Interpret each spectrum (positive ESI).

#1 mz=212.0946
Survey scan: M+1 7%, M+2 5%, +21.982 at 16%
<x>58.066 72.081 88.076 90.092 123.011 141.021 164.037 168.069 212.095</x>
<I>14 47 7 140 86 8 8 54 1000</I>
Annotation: The ion is C7H18NO4S+. Class: Organic sulfonic acids and derivatives. It comes off at 610 s. Energy setting: 35.
Peaks:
- 58.066 C3H8N+
- 72.081 C4H10N+
- 88.076 C4H10NO+
- 90.092 C4H12NO+
- 123.011 C3H7O3S+ loss of C4H11NO
- 141.021 C3H9O4S+ loss of C4H9N
- 164.037 C5H10NO3S+ loss of C2H8O
- 168.069 C5H14NO3S+ loss of C2H4O
- 212.095 C7H18NO4S+ (precursor)
Ranked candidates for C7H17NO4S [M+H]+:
- C[N+](C)(CCO)CCCS(=O)(=O)[O-] 30%
- other 70%

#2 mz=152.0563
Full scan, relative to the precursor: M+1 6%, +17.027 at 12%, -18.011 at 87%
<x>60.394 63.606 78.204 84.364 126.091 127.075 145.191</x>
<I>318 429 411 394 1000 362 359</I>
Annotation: Tentative composition C5H6N5O+. Some main peaks are unassigned, so the spectrum may be mixed. It comes off at 539 s. Energy setting: 35.

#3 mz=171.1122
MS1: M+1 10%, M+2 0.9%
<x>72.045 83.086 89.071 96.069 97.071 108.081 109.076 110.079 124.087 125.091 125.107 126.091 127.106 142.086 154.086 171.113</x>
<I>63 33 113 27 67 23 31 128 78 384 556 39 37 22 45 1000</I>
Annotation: C8H15N2O2+; most likely C8H14N2O2 as [M+H]+. No structure assigned. Class: Carboxylic acids and derivatives. It comes off at 311 s. Energy setting: 35.
Peaks:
- 72.045 C3H6NO+ loss of C5H9NO
- 83.086 C6H11+ loss of C2H4N2O2
- 89.071 C3H9N2O+ loss of C5H6O
- 108.081 C7H10N+ loss of CH5NO2
- 109.076 C6H9N2+ loss of C2H6O2
- 125.107 C7H13N2+ loss of CH2O2
- 142.086 C7H12NO2+ loss of CH3N
- 154.086 C8H12NO2+ loss of NH3
- 171.113 C8H15N2O2+ (precursor)
Ranked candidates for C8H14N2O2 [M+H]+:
- 2-(2-cyanoethylamino)-3-methylbutanoic acid, CC(C)C(NCCC#N)C(=O)O 6%
- 2-methyl-5-propan-2-yl-2,5-dihydropyrazine-3,6-diol, CC1N=C(O)C(C(C)C)N=C1O 4%
- CC1=NCCCCC(C(=O)O)N1 4%
- other 86%

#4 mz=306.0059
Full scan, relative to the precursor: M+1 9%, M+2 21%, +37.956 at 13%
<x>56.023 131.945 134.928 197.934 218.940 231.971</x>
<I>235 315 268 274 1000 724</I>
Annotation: Reads as inorganic or metal-containing ion. It comes off at 436 s. Energy setting: 35.

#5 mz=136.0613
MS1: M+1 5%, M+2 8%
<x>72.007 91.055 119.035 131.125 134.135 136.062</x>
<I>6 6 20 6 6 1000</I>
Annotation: The ion is C5H6N5+. It comes off at 225 s. Energy setting: 35.

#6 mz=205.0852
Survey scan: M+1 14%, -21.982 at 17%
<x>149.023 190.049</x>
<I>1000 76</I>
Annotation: The ion is C12H13O3+. It comes off at 1473 s. Energy setting: 35.
Peaks:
- 149.023 C8H5O3+ loss of C4H8
Ranked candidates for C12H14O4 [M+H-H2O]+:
- Monobutyl phthalate, CCCCOC(=O)c1ccccc1C(=O)O 30%
- other 70%

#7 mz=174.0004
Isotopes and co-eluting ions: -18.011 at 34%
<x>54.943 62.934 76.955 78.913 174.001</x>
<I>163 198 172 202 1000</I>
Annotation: Reads as inorganic or metal-containing ion. It comes off at 1192 s. Energy setting: 35.

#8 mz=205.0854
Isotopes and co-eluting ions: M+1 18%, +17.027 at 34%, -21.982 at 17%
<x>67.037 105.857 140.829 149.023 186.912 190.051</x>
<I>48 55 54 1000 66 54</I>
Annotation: Tentative composition C12H13O3+. It comes off at 841 s. Energy setting: 35.
Peaks:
- 149.023 C8H5O3+ loss of C4H8
Ranked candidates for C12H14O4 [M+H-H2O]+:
- Diethyl phthalate, CCOC(=O)c1ccccc1C(=O)OCC 29%
- Monobutyl phthalate, CCCCOC(=O)c1ccccc1C(=O)O 3%
- other 68%

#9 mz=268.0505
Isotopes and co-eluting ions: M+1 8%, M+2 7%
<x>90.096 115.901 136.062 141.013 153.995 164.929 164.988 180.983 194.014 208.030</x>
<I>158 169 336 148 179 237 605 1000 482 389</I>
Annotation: [M+K]+ of C9H15N3O2S, probably Ergothioneine, C[N+](C)(C)C(Cc1cnc([S-])[nH]1)C(=O)O. Class: Carboxylic acids and derivatives. Another ion of the same compound would help confirm this. It comes off at 452 s. Energy setting: 35.
Peaks:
- 141.013 C5H10KS+
- 153.995 C6H4NO2S+
- 164.988 C5H6KN2S+
- 180.983 C5H6KN2OS+ loss of C4H9NO
- 194.014 C6H9KN3S+ loss of C3H6O2
- 208.030 C7H11KN3S+ loss of C2H4O2

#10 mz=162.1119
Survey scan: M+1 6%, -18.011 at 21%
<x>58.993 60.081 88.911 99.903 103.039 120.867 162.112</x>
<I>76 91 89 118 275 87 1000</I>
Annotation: The ion is C7H16NO3+. It comes off at 1248 s. Energy setting: 35.

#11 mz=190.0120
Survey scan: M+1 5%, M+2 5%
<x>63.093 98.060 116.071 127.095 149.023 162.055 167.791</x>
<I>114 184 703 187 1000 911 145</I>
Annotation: Tentative composition C5H5KN5O+. Another ion of the same compound would help confirm this. Some main peaks are unassigned, so the spectrum may be mixed. It comes off at 331 s. Energy setting: 35.

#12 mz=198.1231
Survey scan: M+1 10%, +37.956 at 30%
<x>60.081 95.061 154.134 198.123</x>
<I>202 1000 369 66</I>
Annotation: Tentatively Hercynine, C[N+](C)(C)C(Cc1cnc[nH]1)C(=O)[O-] or a related isomer (C9H15N3O2, [M+H]+). Class: Carboxylic acids and derivatives. It comes off at 386 s. Energy setting: 35.
Peaks:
- 60.081 C3H10N+
- 95.061 C5H7N2+
- 154.134 C8H16N3+ loss of CO2
- 198.123 C9H16N3O2+ (precursor)
Ranked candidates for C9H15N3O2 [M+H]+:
- Hercynine, C[N+](C)(C)C(Cc1cnc[nH]1)C(=O)[O-] 41%
- other 59%

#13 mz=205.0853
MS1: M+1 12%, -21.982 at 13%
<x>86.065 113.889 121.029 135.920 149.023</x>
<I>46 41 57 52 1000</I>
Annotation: C12H13O3+; most likely C12H12O3 as [M+H]+. No structure assigned. It comes off at 1518 s. Energy setting: 35.
Peaks:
- 121.029 C7H5O2+ loss of C5H8O
- 149.023 C8H5O3+ loss of C4H8
Ranked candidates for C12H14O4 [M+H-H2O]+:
- Diethyl phthalate, CCOC(=O)c1ccccc1C(=O)OCC 17%
- other 83%

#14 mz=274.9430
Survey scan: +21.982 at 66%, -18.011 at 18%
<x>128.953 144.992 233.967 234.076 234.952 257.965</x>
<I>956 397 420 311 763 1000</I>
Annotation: Reads as inorganic or metal-containing ion. It comes off at 1094 s. Energy setting: 35.

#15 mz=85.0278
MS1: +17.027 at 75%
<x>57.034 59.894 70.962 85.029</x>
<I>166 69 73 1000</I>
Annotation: C4H5O2+; most likely C4H4O2 as [M+H]+. No structure assigned. It comes off at 369 s. Energy setting: 35.
Peaks:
- 57.034 C3H5O+ loss of CO
- 85.029 C4H5O2+ (precursor)
Ranked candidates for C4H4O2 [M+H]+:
- 2(5H)-Furanone, O=C1C=CCO1 27%
- 3-methylcyclopropane-1,2-dione, CC1C(=O)C1=O 4%
- other 69%

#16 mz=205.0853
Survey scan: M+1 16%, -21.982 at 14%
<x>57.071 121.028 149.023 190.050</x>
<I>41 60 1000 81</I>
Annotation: [M+H-H2O]+ of C12H14O4; probably Monobutyl phthalate, CCCCOC(=O)c1ccccc1C(=O)O or a near isomer. Class: Benzene and substituted derivatives. It comes off at 1545 s. Energy setting: 35.
Peaks:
- 57.071 C4H9+
- 121.028 C7H5O2+ loss of C5H8O
- 149.023 C8H5O3+ loss of C4H8
Ranked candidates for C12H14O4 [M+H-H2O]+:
- Monobutyl phthalate, CCCCOC(=O)c1ccccc1C(=O)O 40%
- other 60%

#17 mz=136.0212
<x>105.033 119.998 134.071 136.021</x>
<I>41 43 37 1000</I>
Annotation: Tentative composition C7H6NS+. The spectrum may be mixed. It comes off at 928 s. Energy setting: 35.

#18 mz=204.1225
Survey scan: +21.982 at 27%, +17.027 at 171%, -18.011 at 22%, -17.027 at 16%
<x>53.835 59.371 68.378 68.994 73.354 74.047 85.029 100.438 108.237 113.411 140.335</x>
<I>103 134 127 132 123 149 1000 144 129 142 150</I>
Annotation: The ion is C9H18NO4+. Some main peaks are unassigned, so the spectrum may be mixed. It comes off at 577 s. Energy setting: 35.

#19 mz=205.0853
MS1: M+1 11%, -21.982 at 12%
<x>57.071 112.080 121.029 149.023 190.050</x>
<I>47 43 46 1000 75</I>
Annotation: [M+H-H2O]+ of C12H14O4; probably Monobutyl phthalate, CCCCOC(=O)c1ccccc1C(=O)O or a near isomer. Class: Benzene and substituted derivatives. It comes off at 1583 s. Energy setting: 35.
Peaks:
- 57.071 C4H9+
- 121.029 C7H5O2+ loss of C5H8O
- 149.023 C8H5O3+ loss of C4H8
Ranked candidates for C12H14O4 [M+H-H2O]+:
- Monobutyl phthalate, CCCCOC(=O)c1ccccc1C(=O)O 41%
- other 59%

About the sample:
Source: Mus musculus
Instrument: Thermo Q Exactive Orbitrap
Method: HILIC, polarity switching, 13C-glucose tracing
Material: placenta
Genotype: Akita (diabetic dam)
Sample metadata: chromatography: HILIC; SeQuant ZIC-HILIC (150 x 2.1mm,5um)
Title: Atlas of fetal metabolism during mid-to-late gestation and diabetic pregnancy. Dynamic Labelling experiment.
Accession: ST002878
